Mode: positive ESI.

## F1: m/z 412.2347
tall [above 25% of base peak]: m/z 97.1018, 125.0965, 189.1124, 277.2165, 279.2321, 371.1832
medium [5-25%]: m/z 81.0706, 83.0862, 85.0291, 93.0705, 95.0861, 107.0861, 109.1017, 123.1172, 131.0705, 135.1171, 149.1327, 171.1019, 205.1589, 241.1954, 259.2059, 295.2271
Tentative composition C18H38NO7S+. Estimated probability 0.72. Elutes at 5.5 min.
Assigned peaks: 205.1589 C14H21O+; 189.1124 C9H17O4+; 171.1019 C9H15O3+; 149.1327 C11H17+; 135.1171 C10H15+; 131.0705 C6H11O3+; 125.0965 C8H13O+; 123.1172 C9H15+; 109.1017 C8H13+; 107.0861 C8H11+; 97.1018 C7H13+; 95.0861 C7H11+; 93.0705 C7H9+; 85.0291 C4H5O2+; 83.0862 C6H11+; 81.0706 C6H9+

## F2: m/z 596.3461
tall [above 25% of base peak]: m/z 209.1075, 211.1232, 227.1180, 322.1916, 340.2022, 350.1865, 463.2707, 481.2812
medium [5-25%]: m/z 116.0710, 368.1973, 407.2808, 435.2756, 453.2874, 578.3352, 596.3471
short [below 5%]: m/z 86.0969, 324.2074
Small ions: 116.0710 C5H10NO2+. No confident formula. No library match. Elutes at 5.5 min.

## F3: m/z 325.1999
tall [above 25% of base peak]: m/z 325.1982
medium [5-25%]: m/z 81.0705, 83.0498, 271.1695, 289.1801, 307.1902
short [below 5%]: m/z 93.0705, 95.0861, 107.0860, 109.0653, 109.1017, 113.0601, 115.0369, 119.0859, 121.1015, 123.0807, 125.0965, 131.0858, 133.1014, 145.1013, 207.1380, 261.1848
Neutral losses: H2O to 307.1902, 2 H2O to 289.1801, 3 H2O to 271.1695, CH2O2 + H2O to 261.1848. Small ions: 145.1013 C11H13+, 133.1014 C10H13+, 131.0858 C10H11+, 125.0965 C8H13O+, 123.0807 C8H11O+, 121.1015 C9H13+, 119.0859 C9H11+, 113.0601 C6H9O2+, 109.1017 C8H13+, 109.0653 C7H9O+, 107.0860 C8H11+, 95.0861 C7H11+, 93.0705 C7H9+, 83.0498 C5H7O+, 81.0705 C6H9+. No confident formula. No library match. Elutes at 5.5 min.

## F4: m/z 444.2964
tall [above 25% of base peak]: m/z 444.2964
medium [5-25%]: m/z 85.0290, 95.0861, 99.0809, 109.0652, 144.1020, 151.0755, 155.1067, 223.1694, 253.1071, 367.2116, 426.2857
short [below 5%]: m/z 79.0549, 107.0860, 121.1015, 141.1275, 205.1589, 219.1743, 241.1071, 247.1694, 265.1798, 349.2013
Tentative composition C23H42NO7+. Estimated probability 0.59. Elutes at 5.5 min.
Assigned peaks: 444.2964 C23H42NO7+ (precursor); 426.2857 C23H40NO6+ (loss of H2O); 367.2116 C20H31O6+ (loss of C3H11NO); 349.2013 C20H29O5+ (loss of C3H13NO2); 265.1798 C16H25O3+; 241.1071 C12H17O5+; 223.1694 C14H23O2+; 219.1743 C15H23O+; 205.1589 C14H21O+; 155.1067 C9H15O2+; 151.0755 C9H11O2+; 144.1020 C7H14NO2+; 141.1275 C9H17O+; 121.1015 C9H13+; 109.0652 C7H9O+; 107.0860 C8H11+; 99.0809 C6H11O+; 95.0861 C7H11+; 85.0290 C4H5O2+; 79.0549 C6H7+

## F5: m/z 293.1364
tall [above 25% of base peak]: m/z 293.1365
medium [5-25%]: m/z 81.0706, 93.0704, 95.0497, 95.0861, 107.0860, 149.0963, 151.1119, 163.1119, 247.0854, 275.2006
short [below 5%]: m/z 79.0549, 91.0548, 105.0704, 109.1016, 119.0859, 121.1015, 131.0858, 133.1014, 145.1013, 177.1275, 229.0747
Tentative composition C14H22NaO5+. The call may need more than this one scan. Estimated probability 0.57. Elutes at 5.6 min.
Assigned peaks: 293.1365 C14H22NaO5+ (precursor); 177.1275 C12H17O+; 163.1119 C11H15O+; 151.1119 C10H15O+; 149.0963 C10H13O+; 145.1013 C11H13+; 133.1014 C10H13+; 131.0858 C10H11+; 121.1015 C9H13+; 119.0859 C9H11+; 109.1016 C8H13+; 107.0860 C8H11+; 105.0704 C8H9+; 95.0861 C7H11+; 95.0497 C6H7O+; 93.0704 C7H9+; 91.0548 C7H7+; 81.0706 C6H9+; 79.0549 C6H7+

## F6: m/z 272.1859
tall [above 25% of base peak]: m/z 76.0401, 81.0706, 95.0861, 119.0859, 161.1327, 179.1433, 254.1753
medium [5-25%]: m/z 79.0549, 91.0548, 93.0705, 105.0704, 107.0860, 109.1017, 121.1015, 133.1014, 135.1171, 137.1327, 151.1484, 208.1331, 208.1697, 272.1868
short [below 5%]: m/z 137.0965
Tentatively the lipid FA 12:1;O amide of glycine (C14H25NO4, [M+H]+). Estimated probability 0.66. Elutes at 5.6 min.
Assigned peaks: 272.1868 C14H26NO4+ (precursor); 254.1753 C14H24NO3+ (loss of H2O); 208.1697 C13H22NO+ (loss of CH2O2 + H2O); 208.1331 C12H18NO2+ (loss of C2H8O2); 179.1433 C12H19O+ (loss of C2H7NO3); 161.1327 C12H17+; 151.1484 C11H19+; 137.1327 C10H17+; 137.0965 C9H13O+; 135.1171 C10H15+; 133.1014 C10H13+; 121.1015 C9H13+; 119.0859 C9H11+; 109.1017 C8H13+; 107.0860 C8H11+; 105.0704 C8H9+; 95.0861 C7H11+; 93.0705 C7H9+; 91.0548 C7H7+; 81.0706 C6H9+; 79.0549 C6H7+; 76.0401 C2H6NO2+

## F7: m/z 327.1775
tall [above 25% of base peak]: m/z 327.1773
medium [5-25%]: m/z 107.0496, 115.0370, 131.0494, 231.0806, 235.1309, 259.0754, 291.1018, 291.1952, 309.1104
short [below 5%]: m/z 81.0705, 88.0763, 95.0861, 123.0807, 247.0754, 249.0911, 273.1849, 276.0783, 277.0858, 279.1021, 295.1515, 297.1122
Neutral losses: CH4O to 295.1515. Small ions: 123.0807 C8H11O+, 107.0496 C7H7O+, 95.0861 C7H11+, 88.0763 C4H10NO+, 81.0705 C6H9+. No confident formula. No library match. Elutes at 5.6 min.

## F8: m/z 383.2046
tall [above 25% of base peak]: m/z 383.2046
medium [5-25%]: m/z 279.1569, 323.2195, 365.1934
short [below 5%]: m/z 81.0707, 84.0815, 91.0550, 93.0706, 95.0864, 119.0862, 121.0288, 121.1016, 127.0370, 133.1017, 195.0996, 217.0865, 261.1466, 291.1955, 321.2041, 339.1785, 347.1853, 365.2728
Neutral losses: H2O to 365.1934, 2 H2O to 347.1853. Small ions: 133.1017 C10H13+, 121.1016 C9H13+, 119.0862 C9H11+, 95.0864 C7H11+, 93.0706 C7H9+, 91.0550 C7H7+, 84.0815 C5H10N+, 81.0707 C6H9+. No confident formula. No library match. Elutes at 5.6 min.

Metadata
Sample origin: Mus musculus
Mass spectrometer: Q Exactive
Study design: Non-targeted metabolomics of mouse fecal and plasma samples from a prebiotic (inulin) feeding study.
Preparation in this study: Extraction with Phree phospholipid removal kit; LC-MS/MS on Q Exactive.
Treatment: inulin prebiotic
Extract: Phree phospholipid removal kit
Project: Plasma and Fecal Samples
Keywords: metabolomics, plasma
